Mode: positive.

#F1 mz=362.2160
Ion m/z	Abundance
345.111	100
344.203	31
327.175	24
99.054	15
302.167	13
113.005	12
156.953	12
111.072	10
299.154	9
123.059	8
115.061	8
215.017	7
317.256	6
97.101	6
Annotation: Ion formula C17H32NO7+; adduct and structure open. A better scan would help confirm this. Some main peaks are unassigned, so the spectrum may be mixed. tR 85 s.

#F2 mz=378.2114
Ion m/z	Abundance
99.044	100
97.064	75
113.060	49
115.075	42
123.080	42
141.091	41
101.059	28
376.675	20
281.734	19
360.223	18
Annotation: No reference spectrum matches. Formula candidates: C17H32NO8+ (79% of fragment height). Top candidate: [M+NH4]+ of C17H28O8. Under C17H32NO8+: assigned ions: 141.091 C8H13O2+, 123.080 C8H11O+, 115.075 C6H11O2+, 113.060 C6H9O2+, 101.059 C5H9O2+, 99.044 C5H7O2+, 97.064 C6H9O+. tR 91 s.

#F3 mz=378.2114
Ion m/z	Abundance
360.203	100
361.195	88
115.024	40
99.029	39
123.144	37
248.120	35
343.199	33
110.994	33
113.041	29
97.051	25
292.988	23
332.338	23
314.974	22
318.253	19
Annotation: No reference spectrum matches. No formula scored well. Neutral losses: H2O to 360.203. Small ions: 97.051 C3H5N4+. tR 92 s.

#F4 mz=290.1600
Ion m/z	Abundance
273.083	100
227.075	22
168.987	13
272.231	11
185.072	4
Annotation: Ion formula C13H24NO6+; adduct and structure open. A better scan would help confirm this. Some main peaks are unassigned, so the spectrum may be mixed. tR 97 s.

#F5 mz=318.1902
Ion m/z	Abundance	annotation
99.044	100	C5H7O2+
97.064	41	C6H9O+
157.086	39	C8H13O3+
115.075	33	C6H11O2+
101.059	11	C5H9O2+
113.059	8	C6H9O2+
123.080	7	C8H11O+
95.085	6	C7H11+
111.044	5	C6H7O2+
165.090	5
137.096	4	C9H13O+
145.050	4	C6H9O4+
109.065	4
169.084	4
Annotation: Likely formula C15H24O6 ([M+NH4]+, ion C15H28NO6+). tR 103 s.
Chance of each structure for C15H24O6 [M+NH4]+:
CC=COC1C(C2COC(C)(C)O2)OC2OC(C)(C)OC21: 0.11
other: 0.89

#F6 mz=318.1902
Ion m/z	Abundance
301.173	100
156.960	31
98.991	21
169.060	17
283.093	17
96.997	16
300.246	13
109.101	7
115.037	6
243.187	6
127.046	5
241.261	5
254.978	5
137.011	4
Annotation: Ion formula C15H28NO6+; adduct and structure open. A better scan would help confirm this. Some main peaks are unassigned, so the spectrum may be mixed. tR 104 s.

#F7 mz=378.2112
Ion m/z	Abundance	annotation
99.044	100	C5H7O2+
115.075	72	C6H11O2+
97.064	65	C6H9O+
123.081	52	C8H11O+
113.060	48	C6H9O2+
141.091	45	C8H13O2+
131.071	39	C6H11O3+
360.183	38
346.015	32
309.734	28
175.896	27
195.132	26
360.260	26
238.916	24
Annotation: Tentative composition C17H32NO8+. The call may need more than this one scan. tR 108 s.

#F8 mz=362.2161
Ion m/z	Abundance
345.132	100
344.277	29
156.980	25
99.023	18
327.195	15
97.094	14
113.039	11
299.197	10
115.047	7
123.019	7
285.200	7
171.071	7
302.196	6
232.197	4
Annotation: Ion formula C17H32NO7+; adduct and structure open. A better scan would help confirm this. Some main peaks are unassigned, so the spectrum may be mixed. tR 111 s.

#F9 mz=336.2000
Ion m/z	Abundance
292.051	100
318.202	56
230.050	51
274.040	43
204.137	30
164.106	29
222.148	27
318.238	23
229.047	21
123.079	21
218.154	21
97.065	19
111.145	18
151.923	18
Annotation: Tentative composition C15H30NO7+. This ion alone may not settle the call. tR 122 s.

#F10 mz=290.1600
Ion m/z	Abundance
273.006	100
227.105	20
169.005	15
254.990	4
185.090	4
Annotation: Ion formula C13H24NO6+; adduct and structure open. A better scan would help confirm this. Some main peaks are unassigned, so the spectrum may be mixed. tR 124 s.

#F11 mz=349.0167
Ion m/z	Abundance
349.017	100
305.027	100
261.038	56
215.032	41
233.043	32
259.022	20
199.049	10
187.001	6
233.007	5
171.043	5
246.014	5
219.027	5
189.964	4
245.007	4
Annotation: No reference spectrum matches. Formula candidates: C9H10N4O9P+ (95% of fragment height). Neutral losses: CO2 to 305.027. tR 127 s.

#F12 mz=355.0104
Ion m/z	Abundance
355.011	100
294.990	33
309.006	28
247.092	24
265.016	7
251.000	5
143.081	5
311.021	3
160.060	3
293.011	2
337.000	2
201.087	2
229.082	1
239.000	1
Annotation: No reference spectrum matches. No formula scored well. Neutral losses: CH2O2 to 309.006, C2H4O2 to 294.990. Small ions: 143.081 C6H11N2O2+. tR 128 s.

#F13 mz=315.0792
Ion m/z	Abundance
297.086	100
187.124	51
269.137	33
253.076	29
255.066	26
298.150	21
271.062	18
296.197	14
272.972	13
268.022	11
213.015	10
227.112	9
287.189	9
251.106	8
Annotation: Ion formula C10H16N2NaO8+; adduct and structure open. This ion alone may not settle the call. Some main peaks are unassigned, so the spectrum may be mixed. tR 131 s.

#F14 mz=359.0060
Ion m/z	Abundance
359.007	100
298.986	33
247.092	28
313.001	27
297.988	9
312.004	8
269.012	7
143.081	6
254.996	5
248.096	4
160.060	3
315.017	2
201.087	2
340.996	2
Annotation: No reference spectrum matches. No formula scored well. Neutral losses: CH2O2 to 313.001, C2H4O2 to 298.986. Small ions: 143.081 C6H11N2O2+. tR 133 s.

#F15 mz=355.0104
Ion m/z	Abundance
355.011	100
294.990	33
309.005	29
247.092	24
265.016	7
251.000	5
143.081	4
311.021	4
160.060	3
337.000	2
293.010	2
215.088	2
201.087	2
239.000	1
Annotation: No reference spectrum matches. No formula scored well. Neutral losses: CO2 to 311.021, CH2O2 to 309.005, C2H4O2 to 294.990. Small ions: 143.081 C6H11N2O2+. tR 137 s.

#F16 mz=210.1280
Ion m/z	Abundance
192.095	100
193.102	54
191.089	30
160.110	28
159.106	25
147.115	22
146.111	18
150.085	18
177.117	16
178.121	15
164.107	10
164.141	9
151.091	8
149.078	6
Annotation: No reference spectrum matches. No formula scored well. Neutral losses: NH3 to 193.102. tR 140 s.

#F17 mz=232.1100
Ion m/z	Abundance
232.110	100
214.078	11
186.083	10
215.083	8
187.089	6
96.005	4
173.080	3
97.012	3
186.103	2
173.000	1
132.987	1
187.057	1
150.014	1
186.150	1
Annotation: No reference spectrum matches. No formula scored well. Neutral losses: NH3 to 215.083, CH3NO to 187.089. tR 149 s.

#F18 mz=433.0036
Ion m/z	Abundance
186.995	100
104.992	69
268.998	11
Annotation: Reads as salt cluster ion (C10H15O10Na6+). tR 151 s.

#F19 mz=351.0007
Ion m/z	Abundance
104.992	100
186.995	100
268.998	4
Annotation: Reads as salt cluster ion (C8H12O8Na5+). tR 152 s.

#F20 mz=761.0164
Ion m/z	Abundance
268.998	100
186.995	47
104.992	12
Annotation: Reads as salt cluster ion (C18H27O18Na10+). tR 154 s.

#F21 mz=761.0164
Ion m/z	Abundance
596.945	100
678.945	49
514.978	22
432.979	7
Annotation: Reads as salt cluster ion (C18H27O18Na10+). A better scan would help confirm this. tR 155 s.

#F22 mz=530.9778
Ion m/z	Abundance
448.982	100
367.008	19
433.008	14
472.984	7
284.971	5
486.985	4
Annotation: Reads as inorganic or metal-containing ion. tR 158 s.

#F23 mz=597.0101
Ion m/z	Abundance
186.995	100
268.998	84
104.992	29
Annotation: Reads as salt cluster ion (C14H21O14Na8+). tR 161 s.

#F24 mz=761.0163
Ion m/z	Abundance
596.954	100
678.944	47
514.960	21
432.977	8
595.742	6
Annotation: Reads as salt cluster ion (C18H27O18Na10+). A better scan would help confirm this. tR 162 s.

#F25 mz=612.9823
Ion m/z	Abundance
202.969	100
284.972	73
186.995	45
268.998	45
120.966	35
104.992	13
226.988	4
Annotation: Reads as inorganic or metal-containing ion. tR 162 s.

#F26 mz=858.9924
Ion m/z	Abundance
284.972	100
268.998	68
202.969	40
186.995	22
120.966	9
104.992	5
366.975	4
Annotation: Reads as salt cluster ion (C20H30O20Na10K+). tR 165 s.

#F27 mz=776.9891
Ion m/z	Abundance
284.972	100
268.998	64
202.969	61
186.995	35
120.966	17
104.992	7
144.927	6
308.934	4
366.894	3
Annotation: Reads as salt cluster ion (C16H27O20PNa9+). tR 166 s.

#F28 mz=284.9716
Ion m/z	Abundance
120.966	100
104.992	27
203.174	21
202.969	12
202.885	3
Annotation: Reads as salt cluster ion (C6H9O6Na3K+). tR 168 s.

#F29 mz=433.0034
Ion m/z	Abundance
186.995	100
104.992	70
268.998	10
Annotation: Reads as salt cluster ion (C10H15O10Na6+). tR 168 s.

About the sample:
Organism or sample type: Homo sapiens
Mass spectrometer: LTQ Velos ETD
Sample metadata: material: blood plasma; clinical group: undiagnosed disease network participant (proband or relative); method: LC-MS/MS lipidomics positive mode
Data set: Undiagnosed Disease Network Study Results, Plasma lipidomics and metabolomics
